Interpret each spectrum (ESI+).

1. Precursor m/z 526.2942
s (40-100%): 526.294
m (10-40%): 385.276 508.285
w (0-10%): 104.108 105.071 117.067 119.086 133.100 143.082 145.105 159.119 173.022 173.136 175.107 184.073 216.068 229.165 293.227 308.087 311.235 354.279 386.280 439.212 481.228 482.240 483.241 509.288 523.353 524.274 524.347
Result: Composition C27H45NO7P+; not identified further. This scan alone may not settle the call. Retention 8.2 min.

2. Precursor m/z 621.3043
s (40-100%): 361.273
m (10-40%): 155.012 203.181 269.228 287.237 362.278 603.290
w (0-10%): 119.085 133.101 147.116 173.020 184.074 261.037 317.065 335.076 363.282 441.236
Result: Probably LPI 20:4, C29H49O12P, as [M+H]+. Estimated probability 0.87. Retention 8.3 min.
Peak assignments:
  119.085 = C9H11+
  133.101 = C10H13+
  147.116 = C11H15+
  173.020 = C3H10O6P+
  287.237 = C20H31O+
  317.065 = C16H13O7+
  335.076 = C16H15O8+
  361.273 = C23H37O3+
  441.236 = C23H38O6P+ loss of C6H12O6
  603.290 = C29H48O11P+ loss of H2O

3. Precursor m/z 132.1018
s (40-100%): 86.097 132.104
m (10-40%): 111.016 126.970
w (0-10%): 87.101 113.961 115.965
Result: Tentative formulas, best first: C6H14NO2+, score 0.35. Neutral losses: CH2O2 to 86.097. Small ions: 86.097 C5H12N+. Often a marker: 86.097 (leucine or isoleucine immonium); isomers are possible. Retention 7.9 min.

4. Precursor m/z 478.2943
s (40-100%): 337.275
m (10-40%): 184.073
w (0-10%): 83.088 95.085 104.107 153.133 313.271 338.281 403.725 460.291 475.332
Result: Best ion formula, uncertain: C23H45NO7P+. Class: Glycerophospholipids. Estimated probability 0.80. Retention 8.1 min.
Peak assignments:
  95.085 = C7H11+
  104.107 = C5H14NO+
  184.073 = C5H15NO4P+
  313.271 = C19H37O3+ loss of C4H8NO4P
  337.275 = C21H37O3+ loss of C2H8NO4P
  338.281 = C17H41NO3P+ loss of C6H4O4

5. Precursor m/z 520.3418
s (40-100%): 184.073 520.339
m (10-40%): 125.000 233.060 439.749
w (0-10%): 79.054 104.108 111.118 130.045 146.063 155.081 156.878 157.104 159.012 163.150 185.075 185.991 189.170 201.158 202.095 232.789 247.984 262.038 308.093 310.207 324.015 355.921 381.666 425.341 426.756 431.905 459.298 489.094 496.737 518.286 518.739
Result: A weak lead: LPC 18:2, C26H50NO7P, [M+H]+. Estimated probability 0.58. Retention 8.1 min.
Peak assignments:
  79.054 = C6H7+
  125.000 = C2H6O4P+
  184.073 = C5H15NO4P+
  520.339 = C26H51NO7P+ (precursor)

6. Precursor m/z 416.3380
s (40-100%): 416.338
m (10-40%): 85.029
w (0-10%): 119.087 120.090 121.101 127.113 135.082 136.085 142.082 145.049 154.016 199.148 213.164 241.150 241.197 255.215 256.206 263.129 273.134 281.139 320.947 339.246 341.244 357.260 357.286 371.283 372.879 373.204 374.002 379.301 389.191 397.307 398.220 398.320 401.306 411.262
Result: Best ion formula, uncertain: C23H46NO5+. This scan alone may not settle the call. Retention 8.0 min.

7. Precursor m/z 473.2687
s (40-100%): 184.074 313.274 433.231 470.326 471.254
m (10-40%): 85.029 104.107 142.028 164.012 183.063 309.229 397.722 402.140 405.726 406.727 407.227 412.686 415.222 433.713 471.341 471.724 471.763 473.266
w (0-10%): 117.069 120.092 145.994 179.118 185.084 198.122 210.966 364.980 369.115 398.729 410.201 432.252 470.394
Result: Small ions: 117.069 C9H9+, 104.107 C5H14NO+, 85.029 C4H5O2+. Often a marker: 104.107 (choline); isomers are possible. Retention 8.4 min.

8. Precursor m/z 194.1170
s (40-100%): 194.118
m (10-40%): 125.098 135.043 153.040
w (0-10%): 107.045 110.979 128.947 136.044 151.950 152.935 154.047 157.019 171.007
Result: Best ion formula, uncertain: C11H16NO2+. Retention 8.4 min.

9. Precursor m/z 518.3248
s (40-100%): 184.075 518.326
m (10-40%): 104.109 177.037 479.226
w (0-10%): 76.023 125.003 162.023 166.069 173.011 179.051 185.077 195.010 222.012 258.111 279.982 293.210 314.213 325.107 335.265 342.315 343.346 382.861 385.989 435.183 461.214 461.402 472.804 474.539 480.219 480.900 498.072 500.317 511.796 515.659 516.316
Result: A weak lead: LPC 18:3, C26H48NO7P, [M+H]+. Estimated probability 0.58. Retention 7.8 min.
Peak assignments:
  184.075 = C12H10NO+
  258.111 = C15H16NO3+
  293.210 = C18H29O3+
  342.315 = C24H40N+ loss of C2H9O7P
  518.326 = C26H49NO7P+ (precursor)

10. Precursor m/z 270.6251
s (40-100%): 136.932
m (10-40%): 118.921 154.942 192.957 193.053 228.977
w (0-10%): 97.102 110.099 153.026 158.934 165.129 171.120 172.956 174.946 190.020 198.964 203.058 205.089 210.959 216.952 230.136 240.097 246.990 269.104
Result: Reads as inorganic or metal-containing ion. This scan alone may not settle the call. Estimated probability 0.61. Retention 8.2 min.

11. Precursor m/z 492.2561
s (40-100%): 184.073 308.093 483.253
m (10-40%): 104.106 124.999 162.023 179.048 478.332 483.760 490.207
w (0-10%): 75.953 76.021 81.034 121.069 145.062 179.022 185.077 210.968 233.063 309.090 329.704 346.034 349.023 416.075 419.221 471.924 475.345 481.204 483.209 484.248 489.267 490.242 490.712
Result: Small ions: 104.106 C5H14NO+, 81.034 C5H5O+. Retention 7.9 min.

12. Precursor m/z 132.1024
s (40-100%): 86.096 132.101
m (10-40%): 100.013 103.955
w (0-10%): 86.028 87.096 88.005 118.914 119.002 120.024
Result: Ion C6H14NO2+, likely [M+H]+ of C6H13NO2; structure open. Retention 7.9 min.

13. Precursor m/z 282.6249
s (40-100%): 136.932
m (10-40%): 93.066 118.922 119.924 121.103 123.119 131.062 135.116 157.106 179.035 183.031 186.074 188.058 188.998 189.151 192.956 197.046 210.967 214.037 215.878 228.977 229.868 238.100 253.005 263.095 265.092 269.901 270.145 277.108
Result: Reads as inorganic or metal-containing ion. This scan alone may not settle the call. Estimated probability 0.70. Retention 8.1 min.

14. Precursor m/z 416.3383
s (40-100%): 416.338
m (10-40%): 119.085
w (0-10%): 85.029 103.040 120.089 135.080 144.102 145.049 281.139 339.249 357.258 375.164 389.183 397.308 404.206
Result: Composition C23H46NO5+; not identified further. This scan alone may not settle the call. Estimated probability 0.93. Retention 7.9 min.
Peak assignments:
  85.029 = C4H5O2+
  103.040 = C4H7O3+
  119.085 = C9H11+
  135.080 = C9H11O+
  144.102 = C7H14NO2+
  145.049 = C6H9O4+
  339.249 = C20H35O4+ loss of C3H11NO
  416.338 = C23H46NO5+ (precursor)

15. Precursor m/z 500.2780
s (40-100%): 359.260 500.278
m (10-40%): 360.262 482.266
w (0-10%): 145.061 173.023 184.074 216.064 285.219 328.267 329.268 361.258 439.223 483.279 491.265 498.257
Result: Composition C25H43NO7P+; not identified further. This scan alone may not settle the call. Retention 7.8 min.

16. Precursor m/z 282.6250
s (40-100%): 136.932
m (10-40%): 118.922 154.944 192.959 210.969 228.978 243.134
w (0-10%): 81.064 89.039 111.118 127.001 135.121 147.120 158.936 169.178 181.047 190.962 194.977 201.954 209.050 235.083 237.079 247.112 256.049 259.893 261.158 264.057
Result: Reads as inorganic or metal-containing ion. Estimated probability 0.80. Retention 8.2 min.

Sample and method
Organism: Mus musculus
Acquired on: maXis
Sample: health: autism spectrum disorder model
Dataset: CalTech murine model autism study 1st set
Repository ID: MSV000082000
